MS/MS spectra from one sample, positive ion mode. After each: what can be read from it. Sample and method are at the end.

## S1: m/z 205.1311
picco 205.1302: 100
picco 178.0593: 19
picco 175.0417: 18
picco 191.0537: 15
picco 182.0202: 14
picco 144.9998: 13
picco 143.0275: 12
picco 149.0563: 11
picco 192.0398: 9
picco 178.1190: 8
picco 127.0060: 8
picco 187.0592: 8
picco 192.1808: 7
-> Best ion formula, uncertain: C10H18N2NaO+. A better scan would help confirm this. Retention 2.9 min.

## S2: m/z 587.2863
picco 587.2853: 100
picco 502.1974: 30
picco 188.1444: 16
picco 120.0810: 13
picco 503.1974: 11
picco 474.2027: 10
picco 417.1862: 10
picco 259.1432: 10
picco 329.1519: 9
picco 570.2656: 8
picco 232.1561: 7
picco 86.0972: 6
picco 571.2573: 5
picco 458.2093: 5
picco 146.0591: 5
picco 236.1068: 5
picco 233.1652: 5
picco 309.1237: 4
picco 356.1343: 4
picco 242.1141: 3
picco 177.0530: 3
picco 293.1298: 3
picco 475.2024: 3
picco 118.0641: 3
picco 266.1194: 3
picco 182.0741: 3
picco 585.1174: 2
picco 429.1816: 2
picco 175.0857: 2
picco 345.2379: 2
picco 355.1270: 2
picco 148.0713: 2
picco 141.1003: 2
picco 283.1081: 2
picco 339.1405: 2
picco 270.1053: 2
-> Likely formula C33H38N4O6 ([M+H]+, ion C33H39N4O6+). A better scan would help confirm this. Confidence 0.72. Retention 3.0 min.

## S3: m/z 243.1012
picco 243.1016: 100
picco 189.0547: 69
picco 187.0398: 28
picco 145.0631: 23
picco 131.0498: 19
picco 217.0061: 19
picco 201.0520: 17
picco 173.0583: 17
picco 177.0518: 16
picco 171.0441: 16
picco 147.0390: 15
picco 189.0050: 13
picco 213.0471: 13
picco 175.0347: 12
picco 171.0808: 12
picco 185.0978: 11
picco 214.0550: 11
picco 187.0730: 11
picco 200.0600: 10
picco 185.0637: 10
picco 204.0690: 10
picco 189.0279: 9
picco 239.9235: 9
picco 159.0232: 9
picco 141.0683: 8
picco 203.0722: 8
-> Peaks explained: 189.0547 C11H9O3+, 187.0398 C11H7O3+, 173.0583 C11H9O2+, 171.0441 C11H7O2+, 145.0631 C10H9O+, 131.0498 C9H7O+. Ion formula C15H15O3+; adduct and structure open. Likely class: Coumarins and derivatives. Confidence 0.99. Retention 3.3 min.
Possible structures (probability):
Auraptenol, C=C(C)C(O)Cc1c(OC)ccc2ccc(=O)oc12 as [M+H-H2O]+ (0.21)
7-methoxy-8-[(1Z,3E)-penta-1,3-dienyl]chromen-2-one, CC=CC=Cc1c(OC)ccc2ccc(=O)oc12 as [M+H]+ (0.03)
not listed (0.76)

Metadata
Organism: Citrus sinensis
Acquired on: maXis 4G
Preparation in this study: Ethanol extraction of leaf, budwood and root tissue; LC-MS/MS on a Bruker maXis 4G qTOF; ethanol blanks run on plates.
Sample: extract: ethanol; disease rating: 3; health: Sick; material: Budwood; genotype: rootstock Sour Orange; strain: Parson Brown scion; setting: orchard grove
Study: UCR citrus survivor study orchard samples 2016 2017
